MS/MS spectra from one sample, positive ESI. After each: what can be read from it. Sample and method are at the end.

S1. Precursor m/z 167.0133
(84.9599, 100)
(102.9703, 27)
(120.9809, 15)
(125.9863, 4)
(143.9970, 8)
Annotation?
Reads as inorganic or metal-containing ion. Estimated probability 0.80. RT 1.0 min.

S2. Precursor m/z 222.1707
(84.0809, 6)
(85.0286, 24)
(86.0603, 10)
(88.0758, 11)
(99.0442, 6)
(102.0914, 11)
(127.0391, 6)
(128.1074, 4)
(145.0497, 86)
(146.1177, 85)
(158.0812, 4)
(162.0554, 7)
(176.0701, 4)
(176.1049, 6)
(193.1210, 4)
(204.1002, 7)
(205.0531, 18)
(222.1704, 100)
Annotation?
Likely formula C10H23NO4 ([M+H]+, ion C10H24NO4+). A better scan would help confirm this. Estimated probability 0.83. RT 1.0 min.
Peak assignments: 84.0809 C5H10N+; 85.0286 C4H5O2+; 86.0603 C4H8NO+; 88.0758 C4H10NO+; 99.0442 C5H7O2+; 102.0914 C5H12NO+; 128.1074 C7H14NO+ loss of C3H10O3; 146.1177 C7H16NO2+ loss of C3H8O2; 222.1704 C10H24NO4+ precursor

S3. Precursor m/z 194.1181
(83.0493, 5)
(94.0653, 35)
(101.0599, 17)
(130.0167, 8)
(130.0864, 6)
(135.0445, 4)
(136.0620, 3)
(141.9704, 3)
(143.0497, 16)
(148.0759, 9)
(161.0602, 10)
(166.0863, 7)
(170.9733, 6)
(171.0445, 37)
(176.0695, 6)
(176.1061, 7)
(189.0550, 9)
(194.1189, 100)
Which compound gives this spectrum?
Best ion formula, uncertain: C11H16NO2+. A better scan would help confirm this. RT 1.0 min.

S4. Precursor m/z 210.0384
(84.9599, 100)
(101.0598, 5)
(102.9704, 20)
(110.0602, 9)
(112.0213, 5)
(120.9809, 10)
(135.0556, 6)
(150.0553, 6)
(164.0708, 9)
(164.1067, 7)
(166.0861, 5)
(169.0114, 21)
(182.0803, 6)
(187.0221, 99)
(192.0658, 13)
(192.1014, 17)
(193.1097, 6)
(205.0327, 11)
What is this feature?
Low-mass fragments fit 110.0602 C6H8NO+, 101.0598 C5H9O2+. RT 1.0 min.

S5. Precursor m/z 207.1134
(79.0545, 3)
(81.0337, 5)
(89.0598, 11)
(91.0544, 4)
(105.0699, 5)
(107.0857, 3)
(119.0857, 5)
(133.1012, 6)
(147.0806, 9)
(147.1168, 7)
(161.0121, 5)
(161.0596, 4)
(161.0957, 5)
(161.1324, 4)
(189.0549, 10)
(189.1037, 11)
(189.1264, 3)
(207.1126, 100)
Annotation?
Likely formula C11H14N2O2 ([M+H]+, ion C11H15N2O2+). Estimated probability 0.75. RT 1.0 min.
Peak assignments: 79.0545 C6H7+; 81.0337 C5H5O+; 91.0544 C7H7+; 105.0699 C8H9+; 107.0857 C8H11+; 119.0857 C9H11+ loss of C2H4N2O2; 147.0806 C10H11O+ loss of CH4N2O; 161.0596 C10H9O2+ loss of CH6N2; 207.1126 C11H15N2O2+ precursor

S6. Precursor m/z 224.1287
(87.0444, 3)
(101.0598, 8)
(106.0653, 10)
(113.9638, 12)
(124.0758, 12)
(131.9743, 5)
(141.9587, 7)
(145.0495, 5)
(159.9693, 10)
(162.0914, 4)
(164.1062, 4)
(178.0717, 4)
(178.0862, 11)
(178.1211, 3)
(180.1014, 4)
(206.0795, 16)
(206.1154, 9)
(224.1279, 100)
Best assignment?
The ion is C12H18NO3+. A better scan would help confirm this. RT 1.0 min.

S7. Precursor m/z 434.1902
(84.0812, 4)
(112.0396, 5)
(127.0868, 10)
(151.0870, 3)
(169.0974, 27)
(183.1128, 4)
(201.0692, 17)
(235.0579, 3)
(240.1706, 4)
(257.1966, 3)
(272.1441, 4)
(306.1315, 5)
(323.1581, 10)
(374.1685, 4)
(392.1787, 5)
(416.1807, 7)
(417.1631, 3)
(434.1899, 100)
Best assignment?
Likely formula C17H31N5O4S2 ([M+H]+, ion C17H32N5O4S2+). Likely class: Carboxylic acids and derivatives. Estimated probability 0.85. RT 1.0 min.
Peak assignments: 84.0812 C5H10N+; 112.0396 C5H6NO2+; 127.0868 C6H11N2O+; 151.0870 C8H11N2O+; 169.0974 C8H13N2O2+; 183.1128 C9H15N2O2+; 240.1706 C12H22N3O2+; 257.1966 C12H25N4O2+; 306.1315 C12H24N3O2S2+; 323.1581 C12H27N4O2S2+; 374.1685 C15H28N5O2S2+ loss of C2H4O2; 392.1787 C15H30N5O3S2+ loss of C2H2O; 417.1631 C17H29N4O4S2+ loss of NH3; 434.1899 C17H32N5O4S2+ precursor

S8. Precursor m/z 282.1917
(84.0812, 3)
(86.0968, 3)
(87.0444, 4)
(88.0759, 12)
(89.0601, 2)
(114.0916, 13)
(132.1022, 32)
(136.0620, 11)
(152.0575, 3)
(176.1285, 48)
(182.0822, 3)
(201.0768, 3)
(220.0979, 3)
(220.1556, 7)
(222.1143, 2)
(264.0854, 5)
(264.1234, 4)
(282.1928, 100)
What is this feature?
Likely formula C12H27NO6 ([M+H]+, ion C12H28NO6+). Estimated probability 0.71. RT 1.0 min.
Peak assignments: 84.0812 C5H10N+; 86.0968 C5H12N+; 87.0444 C4H7O2+; 88.0759 C4H10NO+; 89.0601 C4H9O2+; 114.0916 C6H12NO+; 132.1022 C6H14NO2+; 176.1285 C8H18NO3+; 220.1556 C10H22NO4+ loss of C2H6O2; 282.1928 C12H28NO6+ precursor

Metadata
Source given for the study: environmental samples
Mass spectrometer: Q Exactive
Preparation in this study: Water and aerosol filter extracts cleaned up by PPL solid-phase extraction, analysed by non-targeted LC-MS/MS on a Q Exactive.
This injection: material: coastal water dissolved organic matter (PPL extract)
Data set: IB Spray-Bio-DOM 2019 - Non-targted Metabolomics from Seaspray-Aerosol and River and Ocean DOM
